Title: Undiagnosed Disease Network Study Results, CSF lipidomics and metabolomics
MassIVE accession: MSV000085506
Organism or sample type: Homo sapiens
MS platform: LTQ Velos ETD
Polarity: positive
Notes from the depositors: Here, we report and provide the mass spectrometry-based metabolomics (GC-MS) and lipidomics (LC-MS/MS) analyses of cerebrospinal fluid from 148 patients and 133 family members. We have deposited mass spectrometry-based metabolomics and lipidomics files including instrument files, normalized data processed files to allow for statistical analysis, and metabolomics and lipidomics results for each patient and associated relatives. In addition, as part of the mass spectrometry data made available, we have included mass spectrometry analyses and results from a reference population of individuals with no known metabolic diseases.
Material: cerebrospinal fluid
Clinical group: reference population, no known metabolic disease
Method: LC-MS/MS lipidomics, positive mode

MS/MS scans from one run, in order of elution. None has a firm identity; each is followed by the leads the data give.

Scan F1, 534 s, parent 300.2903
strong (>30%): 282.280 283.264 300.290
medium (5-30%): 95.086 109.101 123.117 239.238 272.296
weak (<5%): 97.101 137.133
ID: Likely Palmitoylethanolamide, CCCCCCCCCCCCCCCC(=O)NCCO or a close isomer (C18H37NO2, [M+H]+). Class: Organonitrogen compounds. Confidence 0.74.
Annotated peaks: 300.290 C18H38NO2+ (precursor); 283.264 C18H35O2+ (loss of NH3); 282.280 C18H36NO+ (loss of H2O); 272.296 C17H38NO+ (loss of CO); 239.238 C16H31O+ (loss of C2H7NO); 123.117 C9H15+; 109.101 C8H13+; 95.086 C7H11+
Structure candidates for C18H37NO2 [M+H]+, most likely first: 74% Palmitoylethanolamide, CCCCCCCCCCCCCCCC(=O)NCCO; 4% 2-aminoethyl hexadecanoate, CCCCCCCCCCCCCCCC(=O)OCCN; 22% none of these

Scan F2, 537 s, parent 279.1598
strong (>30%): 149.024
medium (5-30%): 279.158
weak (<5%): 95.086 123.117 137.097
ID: Tentatively Dibutyl phthalate, CCCCOC(=O)c1ccccc1C(=O)OCCCC or a related isomer (C16H22O4, [M+H]+). Class: Benzene and substituted derivatives. Confidence 0.52.
Annotated peaks: 279.158 C16H23O4+ (precursor); 149.024 C8H5O3+
Structure candidates for C16H22O4 [M+H]+, most likely first: 52% Dibutyl phthalate, CCCCOC(=O)c1ccccc1C(=O)OCCCC; 7% Diisobutyl phthalate, CC(C)COC(=O)c1ccccc1C(=O)OCC(C)C; 5% MEHP, CCCCC(CC)COC(=O)c1ccccc1C(=O)O; 36% none of these

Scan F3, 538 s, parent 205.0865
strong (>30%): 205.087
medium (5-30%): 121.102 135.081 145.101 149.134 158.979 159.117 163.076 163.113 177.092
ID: Tentative composition C12H13O3+.

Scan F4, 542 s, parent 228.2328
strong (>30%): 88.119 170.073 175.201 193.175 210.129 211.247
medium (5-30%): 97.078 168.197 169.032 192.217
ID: Tentative composition C14H30NO+. A better scan would help confirm this.

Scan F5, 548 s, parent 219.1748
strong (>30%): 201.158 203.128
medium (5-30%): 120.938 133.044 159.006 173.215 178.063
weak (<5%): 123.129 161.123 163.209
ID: Tentative composition C15H23O+. A better scan would help confirm this.

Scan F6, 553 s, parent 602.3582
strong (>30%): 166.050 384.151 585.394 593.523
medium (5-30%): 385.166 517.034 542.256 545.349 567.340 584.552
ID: Composition C34H49N3NaO5+; not identified further. A better scan would help confirm this.

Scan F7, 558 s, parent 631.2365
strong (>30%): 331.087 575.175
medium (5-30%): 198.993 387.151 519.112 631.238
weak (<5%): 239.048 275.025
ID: Mass differences fit C4H8 to 575.175. Formula candidates: C36H41O6P2+ 0.10.

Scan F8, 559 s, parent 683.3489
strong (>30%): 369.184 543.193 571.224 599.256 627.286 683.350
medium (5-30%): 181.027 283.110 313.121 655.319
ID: Tentative composition C35H57O9P2+. This ion alone may not settle the call. Confidence 0.66.
Annotated peaks: 683.350 C35H57O9P2+ (precursor); 655.319 C33H53O9P2+ (loss of C2H4); 627.286 C31H49O9P2+ (loss of C4H8); 599.256 C29H45O9P2+ (loss of C6H12); 571.224 C27H41O9P2+; 543.193 C25H37O9P2+; 369.184 C19H30O5P+; 313.121 C15H22O5P+; 283.110 C14H20O4P+; 181.027 C5H10O5P+

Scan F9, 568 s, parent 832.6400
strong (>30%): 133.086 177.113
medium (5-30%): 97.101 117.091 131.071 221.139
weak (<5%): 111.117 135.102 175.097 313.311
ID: Tentatively CCCCCCCCCCCCCCCCOCCOCCOCCOCCOCCOCCOCCOCCOCCOCCOCCOCCOCCO or a related isomer (C42H86O14, [M+NH4]+). Class: Organooxygen compounds. Confidence 0.56.
Annotated peaks: 221.139 C10H21O5+; 177.113 C8H17O4+; 175.097 C8H15O4+; 133.086 C6H13O3+; 131.071 C6H11O3+; 117.091 C6H13O2+; 111.117 C8H15+; 97.101 C7H13+
Structure candidates for C42H86O14 [M+NH4]+, most likely first: 56% CCCCCCCCCCCCCCCCOCCOCCOCCOCCOCCOCCOCCOCCOCCOCCOCCOCCOCCO; 44% none of these

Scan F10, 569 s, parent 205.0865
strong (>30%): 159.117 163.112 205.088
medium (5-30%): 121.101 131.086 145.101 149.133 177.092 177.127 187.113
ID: Composition C12H13O3+; not identified further. A better scan would help confirm this.

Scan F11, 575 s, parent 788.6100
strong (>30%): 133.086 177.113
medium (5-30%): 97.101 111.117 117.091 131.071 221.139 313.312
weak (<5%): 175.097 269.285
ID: Tentatively CCCCCCCCCCCCCCCCOCCOCCOCCOCCOCCOCCOCCOCCOCCOCCOCCOCCO or a related isomer (C40H82O13, [M+NH4]+). Class: Organooxygen compounds. Confidence 0.58.
Annotated peaks: 313.312 C20H41O2+; 221.139 C10H21O5+; 177.113 C8H17O4+; 175.097 C8H15O4+; 133.086 C6H13O3+; 131.071 C6H11O3+; 117.091 C6H13O2+; 111.117 C8H15+; 97.101 C7H13+
Structure candidates for C40H82O13 [M+NH4]+, most likely first: 58% CCCCCCCCCCCCCCCCOCCOCCOCCOCCOCCOCCOCCOCCOCCOCCOCCOCCO; 4% CCCCCCCCC(CCCCCC)COCCOCCOCCOCCOCCOCCOCCOCCOCCOCCOCCOCCO; 38% none of these

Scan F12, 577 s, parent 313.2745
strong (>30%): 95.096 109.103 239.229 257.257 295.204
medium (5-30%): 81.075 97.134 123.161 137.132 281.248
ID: Tentative composition C19H37O3+. A better scan would help confirm this.

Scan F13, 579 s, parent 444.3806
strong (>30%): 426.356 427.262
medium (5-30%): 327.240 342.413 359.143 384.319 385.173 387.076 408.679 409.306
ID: Tentative composition C24H50N3O4+. A better scan would help confirm this. Much of the strong signal is not assigned to this ion.

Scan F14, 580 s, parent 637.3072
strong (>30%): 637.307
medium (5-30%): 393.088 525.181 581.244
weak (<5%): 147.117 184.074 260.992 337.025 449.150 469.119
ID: Mass differences fit C4H8 to 581.244. Formula candidates: C29H49O15+ 0.89. The first would be C29H48O15 as [M+H]+. Assuming C29H49O15+: fragments: 581.244 C25H41O15+, 525.181 C21H33O15+, 469.119 C17H25O15+, 449.150 C15H29O15+, 393.088 C11H21O15+, 337.025 C7H13O15+, 147.117 C11H15+.

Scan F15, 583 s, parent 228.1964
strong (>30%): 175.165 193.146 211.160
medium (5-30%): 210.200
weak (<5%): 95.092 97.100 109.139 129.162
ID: Tentative composition C13H26NO2+. A better scan would help confirm this. Much of the strong signal is not assigned to this ion.

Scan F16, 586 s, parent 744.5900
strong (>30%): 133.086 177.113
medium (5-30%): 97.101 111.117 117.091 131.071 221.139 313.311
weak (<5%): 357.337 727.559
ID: Formula candidates: C42H83NO7P+ 0.70; C44H78N3O6+ 0.11. The first would be C42H82NO7P as [M+H]+. Assuming C42H83NO7P+: fragment formulas: 313.311 C20H41O2+, 131.071 C6H11O3+, 117.091 C6H13O2+, 111.117 C8H15+, 97.101 C7H13+.

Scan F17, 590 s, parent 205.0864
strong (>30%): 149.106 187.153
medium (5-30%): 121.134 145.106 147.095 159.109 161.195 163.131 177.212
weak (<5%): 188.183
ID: Tentative composition C12H13O3+. A better scan would help confirm this. Much of the strong signal is not assigned to this ion.

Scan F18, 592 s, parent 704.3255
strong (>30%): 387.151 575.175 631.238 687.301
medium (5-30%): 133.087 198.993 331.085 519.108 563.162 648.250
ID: Mass differences fit NH3 to 687.301. Fragments with one fitting formula: 133.087 C6H13O3+.

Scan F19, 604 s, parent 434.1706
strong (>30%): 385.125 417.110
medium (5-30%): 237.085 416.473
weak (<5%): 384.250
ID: Tentative composition C22H26F2N3O2S+. A better scan would help confirm this.

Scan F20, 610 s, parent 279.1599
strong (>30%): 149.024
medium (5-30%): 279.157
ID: Ion C16H23O4+, likely [M+H]+ of C16H22O4; structure open. Class: Benzene and substituted derivatives. A better scan would help confirm this. Confidence 0.89.
Annotated peaks: 279.157 C16H23O4+ (precursor); 149.024 C8H5O3+
Structure candidates for C16H22O4 [M+H]+, most likely first: 31% Dibutyl phthalate, CCCCOC(=O)c1ccccc1C(=O)OCCCC; 6% Diisobutyl phthalate, CC(C)COC(=O)c1ccccc1C(=O)OCC(C)C; 5% Octyl hydrogen phthalate, CCCCCCCCOC(=O)c1ccccc1C(=O)O; 58% none of these

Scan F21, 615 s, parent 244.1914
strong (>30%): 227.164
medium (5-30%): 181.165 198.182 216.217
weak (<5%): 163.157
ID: Tentative composition C13H26NO3+. Confidence 0.76.
Annotated peaks: 227.164 C13H23O3+ (loss of NH3)

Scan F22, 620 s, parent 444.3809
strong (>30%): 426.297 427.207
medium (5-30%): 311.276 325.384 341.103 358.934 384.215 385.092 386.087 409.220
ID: Reads as siloxane background ion. A better scan would help confirm this. Confidence 0.93.

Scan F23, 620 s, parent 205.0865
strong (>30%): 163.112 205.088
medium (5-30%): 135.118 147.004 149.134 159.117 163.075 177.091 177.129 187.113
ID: Tentative composition C12H13O3+. A better scan would help confirm this.

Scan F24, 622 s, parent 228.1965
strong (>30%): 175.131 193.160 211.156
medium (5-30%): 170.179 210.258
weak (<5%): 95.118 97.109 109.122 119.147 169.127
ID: Tentative composition C13H26NO2+. A better scan would help confirm this.

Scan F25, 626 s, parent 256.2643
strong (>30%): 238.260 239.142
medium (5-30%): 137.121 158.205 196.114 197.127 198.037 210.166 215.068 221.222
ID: Tentative composition C16H34NO+. A better scan would help confirm this.

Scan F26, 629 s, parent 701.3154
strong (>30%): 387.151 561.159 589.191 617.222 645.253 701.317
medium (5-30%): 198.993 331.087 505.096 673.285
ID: Mass differences fit C2H4 to 673.285, C4H8 to 645.253.

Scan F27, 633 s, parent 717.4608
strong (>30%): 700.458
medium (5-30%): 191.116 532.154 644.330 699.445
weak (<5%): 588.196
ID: [M+NH4]+ of C42H57N3O6, probably Antioxidant TH-1790, Cc1cc(C(C)(C)C)c(O)c(C)c1Cn1c(=O)n(Cc2c(C)cc(C(C)(C)C)c(O)c2C)c(=O)n(Cc2c(C)cc(C(C)(C)C)c(O)c2C)c1=O. A better scan would help confirm this. Confidence 0.76.
Annotated peaks: 700.458 C42H60N4O5+•
Structure candidates for C42H57N3O6 [M+NH4]+, most likely first: 76% Antioxidant TH-1790, Cc1cc(C(C)(C)C)c(O)c(C)c1Cn1c(=O)n(Cc2c(C)cc(C(C)(C)C)c(O)c2C)c(=O)n(Cc2c(C)cc(C(C)(C)C)c(O)c2C)c1=O; 24% none of these

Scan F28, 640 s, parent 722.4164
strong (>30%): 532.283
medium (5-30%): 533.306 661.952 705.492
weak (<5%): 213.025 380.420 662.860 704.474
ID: [M+Na]+ of C42H57N3O6; best candidate, uncertain: Antioxidant TH-1790, Cc1cc(C(C)(C)C)c(O)c(C)c1Cn1c(=O)n(Cc2c(C)cc(C(C)(C)C)c(O)c2C)c(=O)n(Cc2c(C)cc(C(C)(C)C)c(O)c2C)c1=O. Class: Benzene and substituted derivatives. A better scan would help confirm this. Confidence 0.53.
Structure candidates for C42H57N3O6 [M+Na]+, most likely first: 53% Antioxidant TH-1790, Cc1cc(C(C)(C)C)c(O)c(C)c1Cn1c(=O)n(Cc2c(C)cc(C(C)(C)C)c(O)c2C)c(=O)n(Cc2c(C)cc(C(C)(C)C)c(O)c2C)c1=O; 3% CCc1cc(Cn2c(=O)n(Cc3cc(CC)c(O)c(C(C)(C)C)c3)c(=O)n(Cc3cc(CC)c(O)c(C(C)(C)C)c3)c2=O)cc(C(C)(C)C)c1O; 3% CC(C)c1cc(Cn2c(=O)n(Cc3cc(C(C)C)c(O)c(C(C)C)c3)c(=O)n(Cc3cc(C(C)C)c(O)c(C(C)C)c3)c2=O)cc(C(C)C)c1O; 41% none of these

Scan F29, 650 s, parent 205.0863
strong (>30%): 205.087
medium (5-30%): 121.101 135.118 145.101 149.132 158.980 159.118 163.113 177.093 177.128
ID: Tentative composition C12H13O3+.

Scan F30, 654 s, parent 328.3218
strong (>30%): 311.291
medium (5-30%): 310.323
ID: Composition C20H42NO2+; not identified further.

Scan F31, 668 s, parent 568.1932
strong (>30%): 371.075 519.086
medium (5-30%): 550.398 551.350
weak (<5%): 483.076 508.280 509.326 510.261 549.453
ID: Reads as siloxane background ion. A better scan would help confirm this. Confidence 0.93.

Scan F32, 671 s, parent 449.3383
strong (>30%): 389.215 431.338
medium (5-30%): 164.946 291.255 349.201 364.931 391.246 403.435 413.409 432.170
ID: Tentative composition C26H45N2O4+. A better scan would help confirm this. Much of the strong signal is not assigned to this ion.

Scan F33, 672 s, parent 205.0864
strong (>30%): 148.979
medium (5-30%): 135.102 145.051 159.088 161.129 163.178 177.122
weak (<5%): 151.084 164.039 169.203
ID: Tentative composition C12H13O3+. A better scan would help confirm this. Much of the strong signal is not assigned to this ion.

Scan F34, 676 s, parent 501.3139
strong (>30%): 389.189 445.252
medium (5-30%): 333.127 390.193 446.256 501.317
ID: Ion C30H46O4P+, likely [M+H]+ of C30H45O4P; structure open. Confidence 0.77.
Annotated peaks: 501.317 C30H46O4P+ (precursor); 445.252 C26H38O4P+ (loss of C4H8); 389.189 C22H30O4P+; 333.127 C18H22O4P+
Structure candidates for C30H45O4P [M+H]+, most likely first: 22% CC1c2cc(C(C)(C)C)cc(C(C)(C)C)c2OP(=O)(O)Oc2c1cc(C(C)(C)C)cc2C(C)(C)C; 6% Cc1c(C(C)(C)C)cc(C(C)(C)C)c2c1-c1c(C)c(C(C)(C)C)cc(C(C)(C)C)c1OP(=O)(O)O2; 4% CC(C)(C)c1cc2c(c(C(C)(C)C)c1)OP(=O)(O)Oc1c(cc(C(C)(C)C)cc1C(C)(C)C)CC2; 68% none of these
